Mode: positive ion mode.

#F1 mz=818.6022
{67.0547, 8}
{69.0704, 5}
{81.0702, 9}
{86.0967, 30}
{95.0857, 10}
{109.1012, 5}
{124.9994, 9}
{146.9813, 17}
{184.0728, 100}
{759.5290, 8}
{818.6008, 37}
C48H85NO7P+; most likely C48H84NO7P as [M+H]+. No structure assigned. Estimated probability 0.87. tR 12.2 min.
Fragment ions: 818.6008 C48H85NO7P+ (precursor); 184.0728 C5H15NO4P+; 124.9994 C2H6O4P+; 109.1012 C8H13+; 95.0857 C7H11+; 86.0967 C5H12N+; 81.0702 C6H9+; 69.0704 C5H9+; 67.0547 C5H7+

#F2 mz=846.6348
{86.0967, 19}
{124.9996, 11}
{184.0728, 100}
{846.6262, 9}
C50H89NO7P+; most likely C50H88NO7P as [M+H]+. No structure assigned. This scan alone may not settle the call. Estimated probability 0.87. tR 12.3 min.
Fragment ions: 184.0728 C5H15NO4P+; 124.9996 C2H6O4P+; 86.0967 C5H12N+

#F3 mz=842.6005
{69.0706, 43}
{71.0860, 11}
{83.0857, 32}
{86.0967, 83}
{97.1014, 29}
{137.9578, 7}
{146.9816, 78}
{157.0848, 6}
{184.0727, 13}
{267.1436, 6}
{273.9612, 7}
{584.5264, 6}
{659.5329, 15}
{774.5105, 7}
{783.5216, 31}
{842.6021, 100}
Probably PC O-40:6, C48H86NO7P, as [M+Na]+. Another ion of the same compound would help confirm this. Estimated probability 0.75. tR 12.3 min.
Fragment ions: 842.6021 C48H86NNaO7P+ (precursor); 146.9816 C2H5NaO4P+; 137.9578 CHNO5P+; 97.1014 C7H13+; 86.0967 C5H12N+; 83.0857 C6H11+; 71.0860 C5H11+; 69.0706 C5H9+

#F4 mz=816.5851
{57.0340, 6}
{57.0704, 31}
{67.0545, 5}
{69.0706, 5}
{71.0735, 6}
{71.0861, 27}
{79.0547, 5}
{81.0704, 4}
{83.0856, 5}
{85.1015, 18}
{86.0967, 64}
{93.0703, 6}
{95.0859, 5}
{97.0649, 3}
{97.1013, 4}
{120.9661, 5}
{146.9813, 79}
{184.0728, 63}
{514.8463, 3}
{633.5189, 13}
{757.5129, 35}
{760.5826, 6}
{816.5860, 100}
Ion formula probably C46H84NNaO7P+. Class: Glycerophospholipids. Estimated probability 0.57. tR 12.3 min.
Fragment ions: 816.5860 C46H84NNaO7P+ (precursor); 757.5129 C43H75NaO7P+; 146.9813 C2H5NaO4P+; 97.1013 C7H13+; 97.0649 C6H9O+; 95.0859 C7H11+; 93.0703 C7H9+; 86.0967 C5H12N+; 85.1015 C6H13+; 83.0856 C6H11+; 81.0704 C6H9+; 79.0547 C6H7+; 71.0861 C5H11+; 69.0706 C5H9+; 67.0545 C5H7+; 57.0704 C4H9+; 57.0340 C3H5O+

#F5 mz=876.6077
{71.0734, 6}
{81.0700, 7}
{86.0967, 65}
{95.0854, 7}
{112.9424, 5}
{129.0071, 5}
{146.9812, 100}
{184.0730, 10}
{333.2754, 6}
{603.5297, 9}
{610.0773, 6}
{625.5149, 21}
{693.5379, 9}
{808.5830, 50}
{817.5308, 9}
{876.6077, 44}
A weak lead: PC 40:4;O, C48H88NO9P, [M+Na]+. Estimated probability 0.51. tR 12.3 min.
Fragment ions: 876.6077 C48H88NNaO9P+ (precursor); 333.2754 C20H38NaO2+; 146.9812 C2H5NaO4P+; 95.0854 C7H11+; 86.0967 C5H12N+; 81.0700 C6H9+

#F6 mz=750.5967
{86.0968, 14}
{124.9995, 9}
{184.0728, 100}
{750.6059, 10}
Candidate ion formulas, none certain: C41H85NO8P+ (score 0.58, explains 100%). Top candidate: [M+H]+ of C41H84NO8P. If C41H85NO8P+: fragment formulas: 184.0728 C5H15NO4P+, 124.9995 C2H6O4P+, 86.0968 C5H12N+. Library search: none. tR 12.4 min.

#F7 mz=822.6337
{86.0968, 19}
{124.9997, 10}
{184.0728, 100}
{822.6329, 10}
Probably PC O-40:5, C48H88NO7P, as [M+H]+. Estimated probability 0.89. tR 12.7 min.
Fragment ions: 822.6329 C48H89NO7P+ (precursor); 184.0728 C5H15NO4P+; 124.9997 C2H6O4P+; 86.0968 C5H12N+

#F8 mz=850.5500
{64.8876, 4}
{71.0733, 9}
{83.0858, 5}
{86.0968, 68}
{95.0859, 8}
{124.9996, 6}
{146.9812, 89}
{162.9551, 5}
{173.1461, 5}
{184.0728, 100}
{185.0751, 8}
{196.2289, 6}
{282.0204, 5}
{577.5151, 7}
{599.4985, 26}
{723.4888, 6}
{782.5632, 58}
By mass alone: 95.0859 C7H11+, 86.0968 C5H12N+, 83.0858 C6H11+. No formula scored well. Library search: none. tR 12.8 min.

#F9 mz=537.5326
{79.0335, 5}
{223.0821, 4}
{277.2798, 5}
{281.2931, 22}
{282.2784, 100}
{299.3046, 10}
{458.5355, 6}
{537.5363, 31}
Candidate ion formulas, none certain: C34H69N2O2+ (score 0.19, explains 37%). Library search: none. tR 12.8 min.

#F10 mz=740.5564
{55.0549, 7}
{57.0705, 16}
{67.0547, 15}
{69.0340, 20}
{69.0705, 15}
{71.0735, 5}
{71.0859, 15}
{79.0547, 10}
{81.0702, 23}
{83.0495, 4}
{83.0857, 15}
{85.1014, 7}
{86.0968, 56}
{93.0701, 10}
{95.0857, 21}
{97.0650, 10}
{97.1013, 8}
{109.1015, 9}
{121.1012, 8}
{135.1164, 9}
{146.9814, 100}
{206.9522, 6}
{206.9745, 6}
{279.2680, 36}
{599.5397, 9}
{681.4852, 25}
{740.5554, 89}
C40H80NNaO7P+; most likely C40H80NO7P as [M+Na]+. No structure assigned. Estimated probability 0.88. tR 13.3 min.
Fragment ions: 740.5554 C40H80NNaO7P+ (precursor); 681.4852 C37H71NaO7P+; 599.5397 C38H72NaO3+; 279.2680 C19H35O+; 146.9814 C2H5NaO4P+; 135.1164 C10H15+; 121.1012 C9H13+; 109.1015 C8H13+; 97.1013 C7H13+; 97.0650 C6H9O+; 95.0857 C7H11+; 93.0701 C7H9+; 86.0968 C5H12N+; 85.1014 C6H13+; 83.0857 C6H11+; 83.0495 C5H7O+; 81.0702 C6H9+; 79.0547 C6H7+; 71.0859 C5H11+; 69.0705 C5H9+; 69.0340 C4H5O+; 67.0547 C5H7+; 57.0705 C4H9+; 55.0549 C4H7+

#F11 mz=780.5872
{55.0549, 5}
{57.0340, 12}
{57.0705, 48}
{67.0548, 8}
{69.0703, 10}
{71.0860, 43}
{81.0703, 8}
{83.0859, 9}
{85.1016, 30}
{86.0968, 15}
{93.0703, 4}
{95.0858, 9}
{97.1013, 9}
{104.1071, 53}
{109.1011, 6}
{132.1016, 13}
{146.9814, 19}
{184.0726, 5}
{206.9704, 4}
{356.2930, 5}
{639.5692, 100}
Ion formula probably C45H83NO7P+. Estimated probability 0.84. tR 13.5 min.
Fragment ions: 639.5692 C43H75O3+; 184.0726 C5H15NO4P+; 132.1016 C6H14NO2+; 109.1011 C8H13+; 104.1071 C5H14NO+; 97.1013 C7H13+; 95.0858 C7H11+; 93.0703 C7H9+; 86.0968 C5H12N+; 85.1016 C6H13+; 83.0859 C6H11+; 81.0703 C6H9+; 71.0860 C5H11+; 69.0703 C5H9+; 67.0548 C5H7+; 57.0705 C4H9+; 57.0340 C3H5O+; 55.0549 C4H7+

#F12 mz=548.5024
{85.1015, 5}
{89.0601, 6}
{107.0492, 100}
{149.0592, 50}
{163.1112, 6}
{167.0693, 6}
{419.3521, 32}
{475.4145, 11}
[M+NH4]+ of C35H62O3; probably Irganox 1076, CCCCCCCCCCCCCCCCCCOC(=O)CCc1cc(C(C)(C)C)c(O)c(C(C)(C)C)c1 or a near isomer. Class: Fatty Acyls. Estimated probability 0.72. tR 13.5 min.
Ranked candidates for C35H62O3 [M+NH4]+: Irganox 1076, CCCCCCCCCCCCCCCCCCOC(=O)CCc1cc(C(C)(C)C)c(O)c(C(C)(C)C)c1 72%; octadecyl 3-(2,3-ditert-butyl-4-hydroxyphenyl)propanoate, CCCCCCCCCCCCCCCCCCOC(=O)CCc1ccc(O)c(C(C)(C)C)c1C(C)(C)C 5%; none of these 23%
Fragment ions: 475.4145 C31H55O3+; 419.3521 C27H47O3+; 163.1112 C11H15O+; 149.0592 C9H9O2+; 107.0492 C7H7O+; 85.1015 C6H13+

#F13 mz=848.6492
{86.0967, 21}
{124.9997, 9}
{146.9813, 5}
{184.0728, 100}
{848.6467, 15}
C50H91NO7P+; most likely C50H90NO7P as [M+H]+. No structure assigned. Estimated probability 0.88. tR 13.6 min.
Fragment ions: 848.6467 C50H91NO7P+ (precursor); 184.0728 C5H15NO4P+; 124.9997 C2H6O4P+; 86.0967 C5H12N+

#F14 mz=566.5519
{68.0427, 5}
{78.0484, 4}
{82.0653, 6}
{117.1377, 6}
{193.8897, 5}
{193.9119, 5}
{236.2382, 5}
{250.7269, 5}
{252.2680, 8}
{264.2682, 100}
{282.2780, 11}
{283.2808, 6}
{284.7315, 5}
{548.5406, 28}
Probably Cer 36:1;O2, C36H71NO3, as [M+H]+. Estimated probability 0.70. tR 13.7 min.
Fragment ions: 548.5406 C36H70NO2+; 264.2682 C18H34N+; 252.2680 C17H34N+; 236.2382 C16H30N+; 82.0653 C5H8N+

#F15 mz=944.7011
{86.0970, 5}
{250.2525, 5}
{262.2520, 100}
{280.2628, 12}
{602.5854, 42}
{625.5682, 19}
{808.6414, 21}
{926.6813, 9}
A weak lead: Hex2Cer 40:2;O2, C52H97NO13, [M+H]+. Estimated probability 0.70. tR 13.7 min.
Fragment ions: 808.6414 C48H88O9+•; 602.5854 C40H76NO2+; 280.2628 C18H34NO+; 262.2520 C18H32N+; 250.2525 C17H32N+; 86.0970 C5H12N+

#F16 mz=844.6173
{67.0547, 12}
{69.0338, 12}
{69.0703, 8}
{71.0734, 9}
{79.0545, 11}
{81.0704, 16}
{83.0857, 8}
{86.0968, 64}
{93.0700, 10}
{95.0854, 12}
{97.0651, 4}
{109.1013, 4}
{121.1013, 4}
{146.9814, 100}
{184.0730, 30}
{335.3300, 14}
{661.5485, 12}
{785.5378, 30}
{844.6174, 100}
Probably PC O-40:5, C48H88NO7P, as [M+Na]+. Another ion of the same compound would help confirm this. Estimated probability 0.75. tR 13.8 min.
Fragment ions: 844.6174 C48H88NNaO7P+ (precursor); 146.9814 C2H5NaO4P+; 121.1013 C9H13+; 109.1013 C8H13+; 97.0651 C6H9O+; 95.0854 C7H11+; 93.0700 C7H9+; 86.0968 C5H12N+; 83.0857 C6H11+; 81.0704 C6H9+; 79.0545 C6H7+; 69.0703 C5H9+; 69.0338 C4H5O+; 67.0547 C5H7+

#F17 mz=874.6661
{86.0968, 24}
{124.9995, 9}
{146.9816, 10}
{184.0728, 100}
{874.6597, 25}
C52H93NO7P+; most likely C52H92NO7P as [M+H]+. No structure assigned. This scan alone may not settle the call. Estimated probability 0.76. tR 13.9 min.
Fragment ions: 874.6597 C52H93NO7P+ (precursor); 184.0728 C5H15NO4P+; 124.9995 C2H6O4P+; 86.0968 C5H12N+

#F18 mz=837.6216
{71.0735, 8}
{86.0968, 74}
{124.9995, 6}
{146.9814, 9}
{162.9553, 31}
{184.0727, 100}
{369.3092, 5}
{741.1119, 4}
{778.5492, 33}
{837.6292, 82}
Mass differences fit C3H9N to 778.5492. By mass alone: 86.0968 C5H12N+. No formula scored well. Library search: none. tR 14.0 min.

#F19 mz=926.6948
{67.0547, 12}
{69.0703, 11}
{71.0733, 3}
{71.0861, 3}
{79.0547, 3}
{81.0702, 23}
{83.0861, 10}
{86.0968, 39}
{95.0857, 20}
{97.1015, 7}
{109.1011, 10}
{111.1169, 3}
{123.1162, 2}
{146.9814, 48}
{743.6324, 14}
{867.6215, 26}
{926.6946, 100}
Probably PC O-46:6, C54H98NO7P, as [M+Na]+. Another ion of the same compound would help confirm this. Estimated probability 0.82. tR 14.3 min.
Fragment ions: 926.6946 C54H98NNaO7P+ (precursor); 867.6215 C51H89NaO7P+; 146.9814 C2H5NaO4P+; 123.1162 C9H15+; 111.1169 C8H15+; 109.1011 C8H13+; 97.1015 C7H13+; 95.0857 C7H11+; 86.0968 C5H12N+; 83.0861 C6H11+; 81.0702 C6H9+; 79.0547 C6H7+; 71.0861 C5H11+; 69.0703 C5H9+; 67.0547 C5H7+

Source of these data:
Sample origin: Homo sapiens
MS platform: Q-Exactive HF
Time: before training
Treatment: before mindfulness training (control)
Project: Metabolomic and lipidomic analysis of mindfulness treatment
Tags: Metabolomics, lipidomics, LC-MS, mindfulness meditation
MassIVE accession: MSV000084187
